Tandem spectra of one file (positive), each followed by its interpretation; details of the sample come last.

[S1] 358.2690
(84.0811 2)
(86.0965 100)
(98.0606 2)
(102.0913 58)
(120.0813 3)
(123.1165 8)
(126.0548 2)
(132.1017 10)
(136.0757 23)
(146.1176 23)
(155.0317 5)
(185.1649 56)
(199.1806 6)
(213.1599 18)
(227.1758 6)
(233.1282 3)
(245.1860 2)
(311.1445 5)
Likely formula C18H35N3O4 ([M+H]+, ion C18H36N3O4+). This scan alone may not settle the call. tR 3.1 min.

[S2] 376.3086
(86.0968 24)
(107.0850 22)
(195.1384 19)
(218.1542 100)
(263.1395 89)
Low-mass fragments fit 107.0850 C8H11+, 86.0968 C5H12N+. Commonly read as 86.0968 (leucine or isoleucine immonium), though other structures fit. tR 4.1 min.

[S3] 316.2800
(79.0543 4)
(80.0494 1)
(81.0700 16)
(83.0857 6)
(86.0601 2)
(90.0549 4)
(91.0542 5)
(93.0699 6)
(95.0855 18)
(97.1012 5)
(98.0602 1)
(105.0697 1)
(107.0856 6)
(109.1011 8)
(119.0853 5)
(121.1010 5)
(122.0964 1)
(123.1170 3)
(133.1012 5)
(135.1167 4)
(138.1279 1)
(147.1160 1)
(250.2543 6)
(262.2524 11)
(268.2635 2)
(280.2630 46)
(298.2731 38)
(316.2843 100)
Low-mass fragments fit 109.1011 C8H13+, 107.0856 C8H11+, 97.1012 C7H13+, 95.0855 C7H11+, 93.0699 C7H9+, 91.0542 C7H7+, 83.0857 C6H11+, 81.0700 C6H9+. tR 4.6 min.

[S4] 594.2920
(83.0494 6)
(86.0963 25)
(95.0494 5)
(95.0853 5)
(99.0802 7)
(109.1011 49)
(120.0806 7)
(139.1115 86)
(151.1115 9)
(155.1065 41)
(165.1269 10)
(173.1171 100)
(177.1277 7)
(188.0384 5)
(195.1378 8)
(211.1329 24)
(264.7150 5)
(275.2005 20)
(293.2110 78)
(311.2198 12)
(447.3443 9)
Low-mass fragments fit 120.0806 C8H10N+, 109.1011 C8H13+, 86.0963 C5H12N+. Commonly read as 86.0963 (leucine or isoleucine immonium), though other structures fit. Ranked ion formulas (unconfirmed): C30H44NO11+ (91% of fragment height). tR 3.6 min.

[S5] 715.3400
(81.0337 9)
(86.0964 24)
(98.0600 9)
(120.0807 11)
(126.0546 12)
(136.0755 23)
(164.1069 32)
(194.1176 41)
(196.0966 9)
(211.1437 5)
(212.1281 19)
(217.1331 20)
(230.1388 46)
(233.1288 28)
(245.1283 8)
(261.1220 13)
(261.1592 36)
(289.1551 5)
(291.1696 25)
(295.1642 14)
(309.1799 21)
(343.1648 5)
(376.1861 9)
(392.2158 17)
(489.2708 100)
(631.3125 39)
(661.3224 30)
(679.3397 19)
Low-mass fragments fit 120.0807 C8H10N+, 86.0964 C5H12N+. Commonly read as 86.0964 (leucine or isoleucine immonium), though other structures fit. tR 3.1 min.

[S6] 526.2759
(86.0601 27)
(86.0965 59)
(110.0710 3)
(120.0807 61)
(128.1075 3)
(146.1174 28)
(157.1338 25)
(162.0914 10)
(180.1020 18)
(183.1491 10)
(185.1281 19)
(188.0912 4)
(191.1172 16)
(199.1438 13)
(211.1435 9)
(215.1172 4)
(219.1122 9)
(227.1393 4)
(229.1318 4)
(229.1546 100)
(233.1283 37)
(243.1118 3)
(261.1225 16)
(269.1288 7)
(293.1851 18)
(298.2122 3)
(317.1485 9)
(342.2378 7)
Low-mass fragments fit 120.0807 C8H10N+, 86.0965 C5H12N+, 86.0601 C4H8NO+. Commonly read as 120.0807 (phenylalanine immonium), 86.0965 (leucine or isoleucine immonium), though other structures fit. tR 3.0 min.

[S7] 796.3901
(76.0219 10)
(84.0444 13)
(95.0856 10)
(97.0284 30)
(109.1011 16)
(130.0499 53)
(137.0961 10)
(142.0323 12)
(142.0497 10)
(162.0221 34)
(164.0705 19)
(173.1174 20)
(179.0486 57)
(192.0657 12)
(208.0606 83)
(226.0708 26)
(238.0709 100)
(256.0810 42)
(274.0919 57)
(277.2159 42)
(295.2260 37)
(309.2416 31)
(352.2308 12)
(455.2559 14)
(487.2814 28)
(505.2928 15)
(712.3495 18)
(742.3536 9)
Low-mass fragments fit 142.0497 C6H8NO3+, 130.0499 C5H8NO3+, 109.1011 C8H13+, 95.0856 C7H11+, 84.0444 C4H6NO+. tR 3.9 min.

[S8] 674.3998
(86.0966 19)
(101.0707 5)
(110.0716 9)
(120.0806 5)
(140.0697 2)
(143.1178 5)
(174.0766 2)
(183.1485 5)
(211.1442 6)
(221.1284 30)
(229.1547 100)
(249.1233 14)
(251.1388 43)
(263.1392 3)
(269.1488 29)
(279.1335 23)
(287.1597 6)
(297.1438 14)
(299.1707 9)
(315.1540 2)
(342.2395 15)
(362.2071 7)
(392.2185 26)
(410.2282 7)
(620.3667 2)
Low-mass fragments fit 120.0806 C8H10N+, 101.0707 C4H9N2O+, 86.0966 C5H12N+. Commonly read as 86.0966 (leucine or isoleucine immonium), though other structures fit. tR 3.0 min.

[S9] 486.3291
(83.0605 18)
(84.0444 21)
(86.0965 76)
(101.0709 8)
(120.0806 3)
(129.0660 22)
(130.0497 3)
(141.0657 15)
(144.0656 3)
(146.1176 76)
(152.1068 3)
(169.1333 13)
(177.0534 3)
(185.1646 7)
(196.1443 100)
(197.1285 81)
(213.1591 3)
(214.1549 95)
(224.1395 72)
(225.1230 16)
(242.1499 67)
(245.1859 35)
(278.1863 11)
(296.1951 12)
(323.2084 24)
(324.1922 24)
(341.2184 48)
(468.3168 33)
Precursor loses H2O to 468.3168. Tentative composition C23H44N5O6+. This spectrum alone may not be enough to confirm it. tR 3.1 min.

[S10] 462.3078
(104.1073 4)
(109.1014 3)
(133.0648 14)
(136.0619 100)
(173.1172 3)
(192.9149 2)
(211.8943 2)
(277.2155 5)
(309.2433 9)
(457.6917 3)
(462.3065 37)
Not annotated. tR 4.4 min.

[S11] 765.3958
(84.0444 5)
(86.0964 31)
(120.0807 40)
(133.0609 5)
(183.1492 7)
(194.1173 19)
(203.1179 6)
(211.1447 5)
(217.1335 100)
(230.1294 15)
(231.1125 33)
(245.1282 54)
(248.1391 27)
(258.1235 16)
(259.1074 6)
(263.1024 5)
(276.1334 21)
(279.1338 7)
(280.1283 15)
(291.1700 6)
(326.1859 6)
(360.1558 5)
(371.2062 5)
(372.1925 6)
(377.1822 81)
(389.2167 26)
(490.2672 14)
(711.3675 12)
Precursor loses 3 H2O to 711.3675. Likely formula C38H52N8O9 ([M+H]+, ion C38H53N8O9+). Likely class: Polypeptides. tR 3.0 min.

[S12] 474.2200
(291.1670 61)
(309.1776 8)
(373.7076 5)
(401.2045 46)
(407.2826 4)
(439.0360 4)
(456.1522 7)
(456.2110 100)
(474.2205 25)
Precursor loses H2O to 456.2110. Ranked ion formulas (unconfirmed): C22H33N3NaO7+ (76% of fragment height); C28H32N3O2S+ (76% of fragment height); C25H30F2N3O4+ (76% of fragment height). tR 3.7 min.

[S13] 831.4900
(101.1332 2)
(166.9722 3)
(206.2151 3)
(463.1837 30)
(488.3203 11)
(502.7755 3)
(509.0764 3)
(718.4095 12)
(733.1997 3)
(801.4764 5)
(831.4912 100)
Precursor loses CH2O to 801.4764. Low-mass fragments fit 101.1332 C7H17+. tR 3.4 min.

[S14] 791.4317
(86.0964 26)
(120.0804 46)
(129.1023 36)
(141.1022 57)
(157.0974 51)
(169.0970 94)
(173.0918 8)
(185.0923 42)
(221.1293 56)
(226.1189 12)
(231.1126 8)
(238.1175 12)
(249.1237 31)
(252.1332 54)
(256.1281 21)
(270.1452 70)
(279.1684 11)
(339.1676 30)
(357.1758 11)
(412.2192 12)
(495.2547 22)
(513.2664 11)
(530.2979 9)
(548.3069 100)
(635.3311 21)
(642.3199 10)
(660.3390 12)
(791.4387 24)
Low-mass fragments fit 173.0918 C7H13N2O3+, 120.0804 C8H10N+, 86.0964 C5H12N+. Commonly read as 120.0804 (phenylalanine immonium), 86.0964 (leucine or isoleucine immonium), though other structures fit. tR 3.0 min.

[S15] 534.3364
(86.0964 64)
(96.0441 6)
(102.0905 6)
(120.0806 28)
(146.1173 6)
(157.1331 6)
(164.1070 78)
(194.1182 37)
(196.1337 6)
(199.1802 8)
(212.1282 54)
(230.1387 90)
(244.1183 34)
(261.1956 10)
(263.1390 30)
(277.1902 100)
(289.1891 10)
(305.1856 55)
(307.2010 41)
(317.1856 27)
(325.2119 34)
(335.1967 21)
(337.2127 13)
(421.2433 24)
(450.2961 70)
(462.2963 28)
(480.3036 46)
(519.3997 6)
Precursor loses 3 H2O to 480.3036. Low-mass fragments fit 120.0806 C8H10N+, 86.0964 C5H12N+. Commonly read as 120.0806 (phenylalanine immonium), 86.0964 (leucine or isoleucine immonium), though other structures fit. tR 3.1 min.

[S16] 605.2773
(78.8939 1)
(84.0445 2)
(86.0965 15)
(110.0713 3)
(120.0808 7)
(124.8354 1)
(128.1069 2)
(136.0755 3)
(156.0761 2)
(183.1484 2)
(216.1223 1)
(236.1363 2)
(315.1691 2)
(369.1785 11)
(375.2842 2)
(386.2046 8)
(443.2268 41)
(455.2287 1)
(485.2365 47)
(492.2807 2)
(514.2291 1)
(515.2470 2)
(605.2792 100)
Precursor loses C6H10O5 to 443.2268. Low-mass fragments fit 120.0808 C8H10N+, 86.0965 C5H12N+. Commonly read as 120.0808 (phenylalanine immonium), 86.0965 (leucine or isoleucine immonium), though other structures fit. tR 2.9 min.

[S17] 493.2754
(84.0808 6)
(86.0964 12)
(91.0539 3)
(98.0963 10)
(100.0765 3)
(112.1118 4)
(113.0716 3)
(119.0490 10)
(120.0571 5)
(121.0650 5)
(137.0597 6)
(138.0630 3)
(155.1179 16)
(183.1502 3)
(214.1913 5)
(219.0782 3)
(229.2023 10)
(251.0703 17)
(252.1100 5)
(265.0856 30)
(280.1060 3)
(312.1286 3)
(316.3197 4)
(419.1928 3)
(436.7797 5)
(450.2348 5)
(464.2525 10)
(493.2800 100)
Low-mass fragments fit 113.0716 C5H9N2O+, 112.1118 C7H14N+, 100.0765 C5H10NO+, 98.0963 C6H12N+, 91.0539 C7H7+, 86.0964 C5H12N+, 84.0808 C5H10N+. Commonly read as 86.0964 (leucine or isoleucine immonium), 84.0808 (lysine or pipecolate immonium), though other structures fit. tR 3.5 min.

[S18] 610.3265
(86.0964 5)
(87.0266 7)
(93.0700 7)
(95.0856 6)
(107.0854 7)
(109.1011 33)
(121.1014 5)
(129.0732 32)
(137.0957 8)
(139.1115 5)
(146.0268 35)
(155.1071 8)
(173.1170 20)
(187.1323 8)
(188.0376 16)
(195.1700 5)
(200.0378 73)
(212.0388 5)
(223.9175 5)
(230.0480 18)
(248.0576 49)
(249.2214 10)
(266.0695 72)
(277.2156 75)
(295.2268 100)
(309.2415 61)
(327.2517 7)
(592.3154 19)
Precursor loses H2O to 592.3154. Low-mass fragments fit 155.1071 C9H15O2+, 121.1014 C9H13+, 109.1011 C8H13+, 107.0854 C8H11+, 95.0856 C7H11+, 93.0700 C7H9+, 86.0964 C5H12N+. Ranked ion formulas (unconfirmed): C28H52NO11S+ (100% of fragment height). tR 3.8 min.

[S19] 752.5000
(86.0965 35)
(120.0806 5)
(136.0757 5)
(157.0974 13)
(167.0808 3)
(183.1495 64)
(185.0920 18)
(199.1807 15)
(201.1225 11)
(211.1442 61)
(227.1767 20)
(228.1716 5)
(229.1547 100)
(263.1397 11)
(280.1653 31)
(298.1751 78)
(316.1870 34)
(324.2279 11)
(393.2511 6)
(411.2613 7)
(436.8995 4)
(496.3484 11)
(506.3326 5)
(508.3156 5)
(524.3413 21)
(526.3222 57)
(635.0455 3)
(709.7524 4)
Low-mass fragments fit 120.0806 C8H10N+, 86.0965 C5H12N+. Commonly read as 86.0965 (leucine or isoleucine immonium), though other structures fit. tR 3.2 min.

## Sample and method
Sample origin: Zea mays, Bacillus subtilis
MS platform: Q-Exactive
Preparation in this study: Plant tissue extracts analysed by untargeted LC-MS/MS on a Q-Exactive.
Time: time point T1
Material: seed
Title: Corn Time Laps II
